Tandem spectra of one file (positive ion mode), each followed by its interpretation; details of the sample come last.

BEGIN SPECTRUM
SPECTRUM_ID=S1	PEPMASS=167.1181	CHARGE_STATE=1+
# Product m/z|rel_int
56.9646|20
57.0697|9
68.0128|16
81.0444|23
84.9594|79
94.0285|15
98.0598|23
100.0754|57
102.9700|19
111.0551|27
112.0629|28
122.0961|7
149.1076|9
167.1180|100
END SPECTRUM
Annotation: Ion C9H15N2O+, likely [M+H]+ of C9H14N2O; structure open. Estimated probability 0.88. RT 331 s.
Fragment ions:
- 167.1180 = precursor
- 149.1076 = C9H13N2+ (H2O lost)
- 122.0961 = C8H12N+ (CH3NO lost)
- 111.0551 = C5H7N2O+ (C4H8 lost)
- 100.0754 = C5H10NO+ (C4H5N lost)
- 98.0598 = C5H8NO+ (C4H7N lost)
- 94.0285 = C5H4NO+ (C4H11N lost)
- 81.0444 = C4H5N2+ (C5H10O lost)
- 68.0128 = C3H2NO+ (C6H13N lost)
- 57.0697 = C4H9+ (C5H6N2O lost)

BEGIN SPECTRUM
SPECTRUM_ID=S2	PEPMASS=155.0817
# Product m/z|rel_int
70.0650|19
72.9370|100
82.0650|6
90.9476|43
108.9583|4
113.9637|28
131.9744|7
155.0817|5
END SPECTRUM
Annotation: Best ion formula, uncertain: C7H11N2O2+. Much of the strong signal is not assigned to this ion. RT 356 s.

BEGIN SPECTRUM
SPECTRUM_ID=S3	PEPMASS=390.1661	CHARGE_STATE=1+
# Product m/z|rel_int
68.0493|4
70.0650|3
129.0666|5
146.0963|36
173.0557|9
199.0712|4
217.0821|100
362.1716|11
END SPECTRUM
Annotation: Best ion formula, uncertain: C19H24N3O6+. Estimated probability 0.63. RT 347 s.
Fragment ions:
- 362.1716 = C18H24N3O5+ (CO lost)
- 217.0821 = C8H13N2O5+ (C11H11NO lost)
- 173.0557 = C6H9N2O4+
- 146.0963 = C10H12N+
- 129.0666 = C5H9N2O2+
- 68.0493 = C4H6N+

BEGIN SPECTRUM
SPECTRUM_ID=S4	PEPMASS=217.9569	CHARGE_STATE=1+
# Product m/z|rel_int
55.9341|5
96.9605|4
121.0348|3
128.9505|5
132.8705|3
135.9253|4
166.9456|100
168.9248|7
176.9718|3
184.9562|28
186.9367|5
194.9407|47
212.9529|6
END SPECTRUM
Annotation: Likely inorganic or metal-containing ion. Estimated probability 0.80. RT 347 s.

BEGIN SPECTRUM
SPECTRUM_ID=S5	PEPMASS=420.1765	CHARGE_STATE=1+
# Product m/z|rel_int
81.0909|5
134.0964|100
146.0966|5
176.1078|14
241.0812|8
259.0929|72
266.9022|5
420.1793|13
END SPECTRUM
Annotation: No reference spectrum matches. Candidate ion formulas, none certain: C20H26N3O7+ (score 0.57, explains 74%). Top candidate: [M+H]+ of C20H25N3O7. Assuming C20H26N3O7+: main product ions: 259.0929 C10H15N2O6+, 241.0812 C10H13N2O5+, 176.1078 C11H14NO+, 146.0966 C10H12N+, 134.0964 C9H12N+. RT 335 s.

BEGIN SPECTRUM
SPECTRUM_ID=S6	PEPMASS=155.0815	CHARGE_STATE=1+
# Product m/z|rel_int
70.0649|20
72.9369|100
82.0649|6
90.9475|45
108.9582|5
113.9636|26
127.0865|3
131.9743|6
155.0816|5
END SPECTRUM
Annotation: Best ion formula, uncertain: C7H11N2O2+. Much of the strong signal is not assigned to this ion. RT 316 s.

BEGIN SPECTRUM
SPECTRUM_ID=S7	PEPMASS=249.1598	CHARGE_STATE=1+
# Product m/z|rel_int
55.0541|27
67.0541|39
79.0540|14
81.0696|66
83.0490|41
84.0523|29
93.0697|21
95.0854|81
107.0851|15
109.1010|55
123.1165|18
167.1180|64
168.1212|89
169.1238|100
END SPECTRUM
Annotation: Best ion formula, uncertain: C14H21N2O2+. This scan alone may not settle the call. Estimated probability 0.82. RT 330 s.
Chance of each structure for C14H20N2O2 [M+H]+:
- Bohemamine H, CC=C(C)C(=O)NC1=CC(=O)C2(C)CCC(C)N12, p=0.30
- CC(C)=CC(=O)NC1=CC(=O)C2(C)CCC(C)N12, p=0.08
- C=CCN1CC2CN(C(=O)C3CC3C)CC2C1=O, p=0.05
- none of these, p=0.57
Fragment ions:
- 167.1180 = C9H15N2O+ (C5H6O lost)
- 123.1165 = C9H15+ (C5H6N2O2 lost)
- 109.1010 = C8H13+ (C6H8N2O2 lost)
- 107.0851 = C8H11+ (C6H10N2O2 lost)
- 95.0854 = C7H11+ (C7H10N2O2 lost)
- 93.0697 = C7H9+ (C7H12N2O2 lost)
- 83.0490 = C5H7O+ (C9H14N2O lost)
- 81.0696 = C6H9+ (C8H12N2O2 lost)
- 79.0540 = C6H7+ (C8H14N2O2 lost)
- 67.0541 = C5H7+ (C9H14N2O2 lost)
- 55.0541 = C4H7+ (C10H14N2O2 lost)

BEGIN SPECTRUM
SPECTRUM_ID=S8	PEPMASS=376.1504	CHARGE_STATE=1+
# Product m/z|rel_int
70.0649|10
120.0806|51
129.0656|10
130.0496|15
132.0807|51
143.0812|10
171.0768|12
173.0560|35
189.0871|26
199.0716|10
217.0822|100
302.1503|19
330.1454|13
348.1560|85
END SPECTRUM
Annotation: Ion C18H22N3O6+, likely [M+H]+ of C18H21N3O6; structure open. This scan alone may not settle the call. Estimated probability 0.72. RT 322 s.
Fragment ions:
- 348.1560 = C17H22N3O5+ (CO lost)
- 330.1454 = C17H20N3O4+ (CH2O2 lost)
- 302.1503 = C16H20N3O3+ (C2H2O3 lost)
- 217.0822 = C8H13N2O5+ (C10H9NO lost)
- 199.0716 = C8H11N2O4+ (C10H11NO2 lost)
- 189.0871 = C7H13N2O4+ (C11H9NO2 lost)
- 173.0560 = C6H9N2O4+
- 171.0768 = C7H11N2O3+
- 143.0812 = C6H11N2O2+
- 132.0807 = C9H10N+
- 130.0496 = C5H8NO3+
- 129.0656 = C5H9N2O2+
- 120.0806 = C8H10N+
- 70.0649 = C4H8N+

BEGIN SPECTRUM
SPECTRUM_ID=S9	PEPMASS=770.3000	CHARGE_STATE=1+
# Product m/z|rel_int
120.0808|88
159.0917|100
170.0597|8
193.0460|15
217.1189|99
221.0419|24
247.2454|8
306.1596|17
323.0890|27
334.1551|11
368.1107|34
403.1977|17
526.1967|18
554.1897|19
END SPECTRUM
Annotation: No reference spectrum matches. Formula: undetermined. Low-mass fragments fit 159.0917 C10H11N2+, 120.0808 C8H10N+. Possible markers: 159.0917 (tryptophan immonium), 120.0808 (phenylalanine immonium). RT 338 s.

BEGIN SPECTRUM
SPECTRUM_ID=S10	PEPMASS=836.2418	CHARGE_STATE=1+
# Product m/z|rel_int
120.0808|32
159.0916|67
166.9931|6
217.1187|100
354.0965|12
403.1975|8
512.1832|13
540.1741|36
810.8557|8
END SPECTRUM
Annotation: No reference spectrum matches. Formula: undetermined. Low-mass fragments fit 159.0916 C10H11N2+, 120.0808 C8H10N+. Possible markers: 159.0916 (tryptophan immonium), 120.0808 (phenylalanine immonium). RT 343 s.

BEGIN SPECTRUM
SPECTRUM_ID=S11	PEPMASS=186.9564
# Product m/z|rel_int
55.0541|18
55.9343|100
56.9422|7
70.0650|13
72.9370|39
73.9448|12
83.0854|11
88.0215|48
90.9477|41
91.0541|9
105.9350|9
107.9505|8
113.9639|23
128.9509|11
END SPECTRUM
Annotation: Likely inorganic or metal-containing ion. Estimated probability 0.80. RT 336 s.

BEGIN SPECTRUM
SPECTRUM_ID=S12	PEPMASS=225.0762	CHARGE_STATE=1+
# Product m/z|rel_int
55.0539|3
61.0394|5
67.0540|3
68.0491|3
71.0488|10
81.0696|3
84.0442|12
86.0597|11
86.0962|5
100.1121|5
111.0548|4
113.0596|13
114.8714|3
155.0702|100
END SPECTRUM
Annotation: Best ion formula, uncertain: C11H13O5+. Another ion of the same compound would help confirm this. Estimated probability 0.87. RT 317 s.
Fragment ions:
- 155.0702 = C8H11O3+ (C3H2O2 lost)
- 113.0596 = C6H9O2+ (C5H4O3 lost)
- 71.0488 = C4H7O+ (C7H6O4 lost)

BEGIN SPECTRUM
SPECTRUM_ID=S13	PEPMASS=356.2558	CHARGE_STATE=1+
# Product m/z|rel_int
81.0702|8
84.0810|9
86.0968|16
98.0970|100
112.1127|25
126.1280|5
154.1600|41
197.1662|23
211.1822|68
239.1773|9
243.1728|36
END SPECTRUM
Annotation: Ion C18H34N3O4+, likely [M+H]+ of C18H33N3O4; structure open. Estimated probability 0.77. RT 312 s.
Fragment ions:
- 243.1728 = C15H21N3+•
- 126.1280 = C8H16N+
- 112.1127 = C7H14N+
- 98.0970 = C6H12N+
- 86.0968 = C5H12N+
- 84.0810 = C5H10N+
- 81.0702 = C6H9+

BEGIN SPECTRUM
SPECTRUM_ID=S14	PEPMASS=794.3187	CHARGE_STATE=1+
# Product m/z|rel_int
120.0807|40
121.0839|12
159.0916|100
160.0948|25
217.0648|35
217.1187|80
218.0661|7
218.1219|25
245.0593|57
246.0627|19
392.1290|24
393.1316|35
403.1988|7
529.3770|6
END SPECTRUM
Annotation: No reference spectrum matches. Formula: undetermined. Low-mass fragments fit 159.0916 C10H11N2+, 120.0807 C8H10N+. Possible markers: 159.0916 (tryptophan immonium), 120.0807 (phenylalanine immonium). RT 363 s.

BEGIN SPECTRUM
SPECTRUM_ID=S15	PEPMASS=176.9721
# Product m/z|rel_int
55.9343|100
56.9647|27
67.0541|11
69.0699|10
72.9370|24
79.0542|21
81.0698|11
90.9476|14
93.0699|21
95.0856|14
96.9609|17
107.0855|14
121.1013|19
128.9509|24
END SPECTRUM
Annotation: Likely inorganic or metal-containing ion. Estimated probability 0.80. RT 325 s.

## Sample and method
Species: Amycolatopsis japonicum
Acquired on: Orbitrap ID-X
Study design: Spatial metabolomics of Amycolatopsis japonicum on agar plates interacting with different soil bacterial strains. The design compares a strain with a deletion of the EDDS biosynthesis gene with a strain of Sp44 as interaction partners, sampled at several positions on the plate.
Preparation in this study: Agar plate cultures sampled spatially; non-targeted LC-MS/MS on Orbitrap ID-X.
Sample: setting: agar plate
Data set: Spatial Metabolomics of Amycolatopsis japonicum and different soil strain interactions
